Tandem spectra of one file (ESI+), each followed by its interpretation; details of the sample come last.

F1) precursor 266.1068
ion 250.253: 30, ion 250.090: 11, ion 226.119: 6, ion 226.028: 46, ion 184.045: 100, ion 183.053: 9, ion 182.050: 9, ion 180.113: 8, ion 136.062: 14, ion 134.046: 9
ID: Best ion formula, uncertain: C11H16N5OS+. The call may need more than this one scan. Some main peaks are unassigned, so the spectrum may be mixed. It comes off at 529 s.

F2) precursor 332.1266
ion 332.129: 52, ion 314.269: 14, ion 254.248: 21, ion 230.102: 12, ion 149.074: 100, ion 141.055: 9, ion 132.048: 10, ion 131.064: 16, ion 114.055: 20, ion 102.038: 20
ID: Best ion formula, uncertain: C21H18NO3+. This scan alone may not settle the call. Some main peaks are unassigned, so the spectrum may be mixed. It comes off at 530 s.

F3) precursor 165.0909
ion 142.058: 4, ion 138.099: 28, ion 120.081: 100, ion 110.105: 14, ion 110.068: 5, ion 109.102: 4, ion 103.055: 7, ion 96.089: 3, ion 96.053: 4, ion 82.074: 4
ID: Low-mass fragments fit 120.081 C8H10N+, 103.055 C8H7+. It comes off at 530 s.

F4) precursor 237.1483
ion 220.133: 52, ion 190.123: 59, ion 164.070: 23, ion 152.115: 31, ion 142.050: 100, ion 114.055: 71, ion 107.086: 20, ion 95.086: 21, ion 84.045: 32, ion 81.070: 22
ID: Ion formula C14H21O3+; adduct and structure open. This scan alone may not settle the call. Some main peaks are unassigned, so the spectrum may be mixed. It comes off at 530 s.

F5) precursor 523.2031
ion 261.127: 36 C19H17O+, ion 260.124: 43 C10H18N3O5+, ion 218.113: 21 C8H16N3O4+, ion 137.079: 31, ion 136.076: 66 C8H10NO+, ion 131.082: 22 C5H11N2O2+, ion 127.087: 26 C6H11N2O+, ion 86.061: 26 C4H8NO+, ion 71.069: 20, ion 70.066: 100 C4H8N+
ID: C23H31N4O10+; most likely C23H30N4O10 as [M+H]+. No structure assigned. It comes off at 531 s.
Possible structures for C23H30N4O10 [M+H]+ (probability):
- O=C(O)CCC(=O)NC(Cc1ccc(O)cc1)C(=O)NCC(=O)N1CCCC1C(=O)NC(CO)C(=O)O (in silico), p=0.18
- something else, p=0.82

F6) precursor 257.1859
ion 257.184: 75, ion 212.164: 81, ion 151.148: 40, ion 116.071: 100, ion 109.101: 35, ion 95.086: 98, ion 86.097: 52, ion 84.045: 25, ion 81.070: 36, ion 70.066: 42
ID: Precursor loses CH3NO to 212.164. Ranked ion formulas (unconfirmed): C13H25N2O3+, score 0.71. Top candidate: [M+H]+ of C13H24N2O3. If C13H25N2O3+: fragment formulas: 212.164 C12H22NO2+, 151.148 C11H19+, 116.071 C5H10NO2+, 109.101 C8H13+, 95.086 C7H11+, 86.097 C5H12N+, 84.045 C4H6NO+, 81.070 C6H9+, 70.066 C4H8N+. It comes off at 532 s.

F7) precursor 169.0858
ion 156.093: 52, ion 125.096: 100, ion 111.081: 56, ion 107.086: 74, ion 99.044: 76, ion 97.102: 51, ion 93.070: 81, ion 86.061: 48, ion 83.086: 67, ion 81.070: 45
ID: Precursor loses CO2 to 125.096, C3H2O3 to 83.086. Low-mass fragments fit 125.096 C8H13O+, 111.081 C7H11O+, 107.086 C8H11+, 99.044 C5H7O2+, 97.102 C7H13+, 93.070 C7H9+, 83.086 C6H11+, 81.070 C6H9+. It comes off at 532 s.

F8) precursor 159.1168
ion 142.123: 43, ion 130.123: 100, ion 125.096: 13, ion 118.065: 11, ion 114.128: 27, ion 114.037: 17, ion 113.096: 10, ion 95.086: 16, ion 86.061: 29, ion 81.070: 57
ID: Ion formula C12H15+; adduct and structure open. May be an in-source fragment. Some main peaks are unassigned, so the spectrum may be mixed. It comes off at 532 s.

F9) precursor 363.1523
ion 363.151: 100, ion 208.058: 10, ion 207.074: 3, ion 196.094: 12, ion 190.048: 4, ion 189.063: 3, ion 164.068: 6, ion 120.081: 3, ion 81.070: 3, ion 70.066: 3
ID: Low-mass fragments fit 120.081 C8H10N+, 81.070 C6H9+. Ranked ion formulas (unconfirmed): C16H24N2NaO6+, score 0.09. It comes off at 533 s.

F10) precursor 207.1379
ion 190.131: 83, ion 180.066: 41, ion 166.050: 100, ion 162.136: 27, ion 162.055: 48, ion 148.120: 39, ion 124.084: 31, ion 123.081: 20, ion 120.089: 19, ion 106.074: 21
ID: Low-mass fragments fit 123.081 C8H11O+. It comes off at 534 s.

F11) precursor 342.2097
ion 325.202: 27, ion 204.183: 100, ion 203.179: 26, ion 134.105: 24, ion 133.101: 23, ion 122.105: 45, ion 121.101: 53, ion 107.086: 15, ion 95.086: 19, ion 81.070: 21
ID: Low-mass fragments fit 133.101 C10H13+, 121.101 C9H13+, 107.086 C8H11+, 95.086 C7H11+, 81.070 C6H9+. It comes off at 535 s.

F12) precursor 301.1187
ion 301.119: 24 precursor, ion 283.107: 20, ion 255.113: 51 C15H15N2O2+ (loss of CH2O2), ion 241.097: 16 C14H13N2O2+ (loss of C2H4O2), ion 163.112: 16, ion 158.118: 36, ion 116.071: 100 C5H10NO2+ (loss of C11H7NO2), ion 93.070: 13 C7H9+, ion 86.097: 44, ion 70.066: 35 C4H8N+
ID: C16H17N2O4+; most likely C16H16N2O4 as [M+H]+. No structure assigned. This scan alone may not settle the call. It comes off at 536 s.

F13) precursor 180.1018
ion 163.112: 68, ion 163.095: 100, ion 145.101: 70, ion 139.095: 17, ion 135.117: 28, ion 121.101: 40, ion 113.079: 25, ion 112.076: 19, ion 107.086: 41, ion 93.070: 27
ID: C10H14NO2+; most likely C10H13NO2 as [M+H]+. No structure assigned. Some main peaks are unassigned, so the spectrum may be mixed. It comes off at 536 s.

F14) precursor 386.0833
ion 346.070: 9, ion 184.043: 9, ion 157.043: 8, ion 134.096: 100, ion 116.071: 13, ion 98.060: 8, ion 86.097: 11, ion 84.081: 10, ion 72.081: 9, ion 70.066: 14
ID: Low-mass fragments fit 134.096 C9H12N+, 116.071 C5H10NO2+, 98.060 C5H8NO+, 86.097 C5H12N+, 84.081 C5H10N+. Ranked ion formulas (unconfirmed): C15H20N3O5S2+, score 0.14. It comes off at 537 s.

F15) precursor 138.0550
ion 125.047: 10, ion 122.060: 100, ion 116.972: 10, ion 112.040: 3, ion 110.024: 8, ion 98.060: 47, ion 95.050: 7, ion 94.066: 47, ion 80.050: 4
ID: Ion formula C7H8NO2+; adduct and structure open. May be an in-source fragment. It comes off at 538 s.

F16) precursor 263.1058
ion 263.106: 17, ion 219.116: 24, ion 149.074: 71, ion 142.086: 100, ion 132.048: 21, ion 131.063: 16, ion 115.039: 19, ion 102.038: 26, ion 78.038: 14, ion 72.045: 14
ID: Precursor loses CO2 to 219.116, C5H8O4 to 131.063. Ranked ion formulas (unconfirmed): C10H19N2O4S+, score 0.83. Top candidate: [M+H]+ of C10H18N2O4S. If C10H19N2O4S+: fragment formulas: 219.116 C9H19N2O2S+, 149.074 C5H13N2OS+, 142.086 C7H12NO2+, 132.048 C5H10NOS+, 131.063 C5H11N2S+, 115.039 C5H7O3+, 102.038 C4H8NS+, 78.038 C2H8NS+, 72.045 C3H6NO+. It comes off at 539 s.

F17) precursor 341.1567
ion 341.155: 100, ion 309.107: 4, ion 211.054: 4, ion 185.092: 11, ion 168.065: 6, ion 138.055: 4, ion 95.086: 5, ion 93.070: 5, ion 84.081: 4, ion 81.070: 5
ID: Low-mass fragments fit 168.065 C8H10NO3+, 138.055 C7H8NO2+, 95.086 C7H11+, 93.070 C7H9+, 84.081 C5H10N+. It comes off at 540 s.

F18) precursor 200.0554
ion 154.086: 29, ion 140.034: 8 C6H6NO3+ (loss of C2H4O2), ion 138.055: 20 C7H8NO2+ (loss of CH2O3), ion 130.050: 17 C5H8NO3+ (loss of C3H2O2), ion 112.040: 61 C5H6NO2+ (loss of C3H4O3), ion 111.044: 10 C6H7O2+ (loss of C2H3NO3), ion 110.060: 13 C6H8NO+ (loss of C2H2O4), ion 96.045: 100 C5H6NO+ (loss of C3H4O4), ion 86.061: 55 C4H8NO+ (loss of C4H2O4), ion 84.045: 36 C4H6NO+ (loss of C4H4O4)
ID: [M+H]+ of C8H9NO5; a weak lead is Clavulanic acid, O=C(O)C1C(=CCO)OC2CC(=O)N21 or something close to it. It comes off at 541 s.
Possible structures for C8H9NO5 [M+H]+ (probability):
- Clavulanic acid, O=C(O)C1C(=CCO)OC2CC(=O)N21, p=0.45
- 2-(prop-2-ynoylamino)pentanedioic acid, C#CC(=O)NC(CCC(=O)O)C(=O)O, p=0.25
- something else, p=0.30

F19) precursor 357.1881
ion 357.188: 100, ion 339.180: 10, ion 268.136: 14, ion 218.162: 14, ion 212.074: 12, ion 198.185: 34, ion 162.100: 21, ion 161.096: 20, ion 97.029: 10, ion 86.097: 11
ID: Low-mass fragments fit 97.029 C5H5O2+, 86.097 C5H12N+. It comes off at 542 s.

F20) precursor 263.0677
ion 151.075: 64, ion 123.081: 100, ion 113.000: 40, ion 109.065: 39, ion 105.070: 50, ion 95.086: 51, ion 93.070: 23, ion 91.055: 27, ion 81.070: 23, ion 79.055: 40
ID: Low-mass fragments fit 123.081 C8H11O+, 109.065 C7H9O+, 105.070 C8H9+, 95.086 C7H11+, 93.070 C7H9+, 91.055 C7H7+, 81.070 C6H9+, 79.055 C6H7+. It comes off at 544 s.

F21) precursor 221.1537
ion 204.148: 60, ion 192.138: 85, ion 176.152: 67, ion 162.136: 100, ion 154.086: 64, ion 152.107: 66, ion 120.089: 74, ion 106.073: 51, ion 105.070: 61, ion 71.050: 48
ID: Low-mass fragments fit 152.107 C9H14NO+, 105.070 C8H9+. It comes off at 544 s.

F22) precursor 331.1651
ion 331.166: 100 precursor, ion 313.154: 27, ion 285.225: 17, ion 271.021: 20, ion 237.123: 27 C12H17N2O3+ (loss of C6H6O), ion 219.113: 24 C12H15N2O2+ (loss of C6H8O2), ion 191.118: 44 C11H15N2O+ (loss of C7H8O3), ion 186.999: 13, ion 177.102: 21 C10H13N2O+ (loss of C8H10O3), ion 137.071: 16 C7H9N2O+ (loss of C11H14O3)
ID: C18H23N2O4+; most likely C18H22N2O4 as [M+H]+. No structure assigned. It comes off at 545 s.

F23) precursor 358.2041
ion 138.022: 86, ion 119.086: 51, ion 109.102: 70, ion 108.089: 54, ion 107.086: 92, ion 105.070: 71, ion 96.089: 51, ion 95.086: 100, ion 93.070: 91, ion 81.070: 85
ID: Low-mass fragments fit 119.086 C9H11+, 109.102 C8H13+, 107.086 C8H11+, 105.070 C8H9+, 95.086 C7H11+, 93.070 C7H9+, 81.070 C6H9+. Ranked ion formulas (unconfirmed): C18H32NO4S+, score 0.39; C21H29ClN3+, score 0.14. It comes off at 547 s.

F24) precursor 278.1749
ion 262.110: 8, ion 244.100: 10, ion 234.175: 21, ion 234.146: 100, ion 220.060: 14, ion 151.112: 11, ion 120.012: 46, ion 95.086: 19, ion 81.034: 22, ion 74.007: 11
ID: Ion formula C16H24NO3+; adduct and structure open. Some main peaks are unassigned, so the spectrum may be mixed. It comes off at 548 s.

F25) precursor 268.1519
ion 268.152: 100 precursor, ion 250.141: 8 C12H21NNaO3+ (loss of H2O), ion 222.113: 10, ion 205.098: 7, ion 198.076: 5, ion 168.136: 11 C8H19NNaO+ (loss of C4H4O3), ion 149.034: 7, ion 136.062: 18, ion 120.081: 5 C8H10N+ (loss of C4H13NaO4), ion 93.034: 6 C6H5O+ (loss of C6H18NNaO3)
ID: Best ion formula, uncertain: C12H23NNaO4+. Another ion of the same compound would help confirm this. It comes off at 550 s.

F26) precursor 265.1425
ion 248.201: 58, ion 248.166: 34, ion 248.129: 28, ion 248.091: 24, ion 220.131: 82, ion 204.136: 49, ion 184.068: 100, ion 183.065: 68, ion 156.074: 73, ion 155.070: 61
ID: Low-mass fragments fit 155.070 C8H11O3+. It comes off at 550 s.

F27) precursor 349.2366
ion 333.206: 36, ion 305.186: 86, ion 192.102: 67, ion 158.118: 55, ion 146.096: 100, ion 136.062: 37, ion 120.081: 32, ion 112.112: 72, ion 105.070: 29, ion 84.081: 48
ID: Low-mass fragments fit 158.118 C8H16NO2+, 146.096 C10H12N+, 136.062 C5H6N5+, 120.081 C8H10N+, 112.112 C7H14N+, 105.070 C8H9+, 84.081 C5H10N+. It comes off at 551 s.

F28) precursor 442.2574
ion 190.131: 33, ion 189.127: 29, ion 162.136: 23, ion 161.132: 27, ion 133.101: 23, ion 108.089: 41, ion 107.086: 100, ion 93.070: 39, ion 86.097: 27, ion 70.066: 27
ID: Low-mass fragments fit 161.132 C12H17+, 133.101 C10H13+, 107.086 C8H11+, 93.070 C7H9+, 86.097 C5H12N+. It comes off at 552 s.

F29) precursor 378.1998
ion 378.198: 100 precursor, ion 265.116: 71 C11H18N2NaO4+ (loss of C6H11NO), ion 247.105: 8 C11H16N2NaO3+ (loss of C6H13NO2), ion 237.185: 8 C15H25O2+ (loss of C2H4N3NaO3), ion 163.084: 4 C7H12N2NaO+, ion 133.101: 6 C10H13+, ion 124.037: 16 C4H7NNaO2+, ion 120.081: 5 C8H10N+, ion 81.071: 6 C6H9+, ion 70.066: 5 C4H8N+
ID: Best ion formula, uncertain: C17H29N3NaO5+. This scan alone may not settle the call. It comes off at 554 s.

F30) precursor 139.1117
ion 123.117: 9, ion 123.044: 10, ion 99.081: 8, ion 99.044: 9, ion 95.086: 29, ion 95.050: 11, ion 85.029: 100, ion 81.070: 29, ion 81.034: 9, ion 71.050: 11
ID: Ion formula C9H15O+; adduct and structure open. Some main peaks are unassigned, so the spectrum may be mixed. It comes off at 554 s.

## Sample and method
Organism or sample type: Streptomyces clavuligerus
Mass spectrometer: Q Exactive
Study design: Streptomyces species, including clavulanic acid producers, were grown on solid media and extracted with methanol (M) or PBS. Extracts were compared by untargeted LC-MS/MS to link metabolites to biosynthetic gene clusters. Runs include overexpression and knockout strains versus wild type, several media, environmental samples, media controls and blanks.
Genotype: nocE overexpression
Extract: methanol
Dataset: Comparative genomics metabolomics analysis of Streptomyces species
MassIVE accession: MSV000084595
